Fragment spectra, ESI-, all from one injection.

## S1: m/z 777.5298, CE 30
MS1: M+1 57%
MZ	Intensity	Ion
385.237	999	C24H33O4-
386.241	51
407.279	29
Interpretation: Ion formula probably C48H73O8-. Another ion of the same compound would help confirm this. Elutes at 5.0 min.

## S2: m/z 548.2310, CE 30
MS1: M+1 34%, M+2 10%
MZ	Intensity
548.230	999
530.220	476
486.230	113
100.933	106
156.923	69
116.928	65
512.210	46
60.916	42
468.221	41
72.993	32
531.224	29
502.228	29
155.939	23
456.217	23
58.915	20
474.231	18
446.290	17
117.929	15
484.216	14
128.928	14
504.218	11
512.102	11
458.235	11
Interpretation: Losses from the precursor: H2O to 530.220. Candidate ion formulas, none certain: C28H38NO8S- (51% of fragment height). Under C28H38NO8S-: fragments: 530.220 C28H36NO7S-, 512.210 C28H34NO6S-, 486.230 C27H36NO5S-, 468.221 C27H34NO4S-, 72.993 C2HO3-. Elutes at 5.0 min.

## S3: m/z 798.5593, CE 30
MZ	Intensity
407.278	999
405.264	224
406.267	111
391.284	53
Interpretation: Ion C48H77O9-, likely [M-H]- of C48H78O9; structure open. What was isolated is the M+1 isotope of that ion. Elutes at 5.0 min.

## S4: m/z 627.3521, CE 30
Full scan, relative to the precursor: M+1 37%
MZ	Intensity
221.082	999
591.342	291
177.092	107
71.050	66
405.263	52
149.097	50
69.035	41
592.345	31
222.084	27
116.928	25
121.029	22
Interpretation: Candidate ion formulas, none certain: C36H51O9- (70% of fragment height). If right, neutral C36H52O9, [M-H]-. Under C36H51O9-: assigned ions: 405.263 C24H37O5-, 221.082 C12H13O4-, 177.092 C11H13O2-, 149.097 C10H13O-, 71.050 C4H7O-, 69.035 C4H5O-. Elutes at 4.8 min.

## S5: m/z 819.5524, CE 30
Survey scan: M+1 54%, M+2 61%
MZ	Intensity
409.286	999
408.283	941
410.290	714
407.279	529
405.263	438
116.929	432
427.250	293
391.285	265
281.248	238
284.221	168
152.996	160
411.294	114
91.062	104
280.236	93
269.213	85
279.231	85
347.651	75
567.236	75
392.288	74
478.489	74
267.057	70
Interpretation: Ion formula probably C48H80ClO8-. Another ion of the same compound would help confirm this. Elutes at 5.0 min.

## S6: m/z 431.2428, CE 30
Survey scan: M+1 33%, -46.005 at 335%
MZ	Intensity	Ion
385.237	999	C24H33O4-
143.046	354
177.034	314
99.057	47
80.965	45
386.241	41
385.173	33
385.302	23
188.079	21
116.928	21
79.957	20
Interpretation: Ion formula probably C25H35O6-. Elutes at 5.0 min.

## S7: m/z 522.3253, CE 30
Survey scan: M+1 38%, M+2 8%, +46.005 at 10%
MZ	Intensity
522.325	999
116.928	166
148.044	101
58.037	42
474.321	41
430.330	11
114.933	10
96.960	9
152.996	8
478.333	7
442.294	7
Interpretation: Ion formula probably C29H48NO5S-. Elutes at 4.9 min.

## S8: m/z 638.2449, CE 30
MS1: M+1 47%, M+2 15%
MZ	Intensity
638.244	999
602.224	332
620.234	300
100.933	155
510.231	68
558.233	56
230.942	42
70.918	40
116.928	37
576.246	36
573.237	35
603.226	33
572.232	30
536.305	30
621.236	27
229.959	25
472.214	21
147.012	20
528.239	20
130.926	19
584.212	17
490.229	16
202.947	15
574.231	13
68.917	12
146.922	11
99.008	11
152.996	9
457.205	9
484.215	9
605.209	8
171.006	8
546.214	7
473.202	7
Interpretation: Losses from the precursor: H2O to 620.234, 2 H2O to 602.224. Elutes at 4.8 min.

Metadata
Sample origin: Mus musculus
MS platform: Thermo Orbitrap Exploris 120
Sample metadata: extract: 80% methanol-water; time: 8 weeks; dose: 0 mg/kg; material: ileal contents; treatment: saline control (gavage); strain: C57BL/6J
Project: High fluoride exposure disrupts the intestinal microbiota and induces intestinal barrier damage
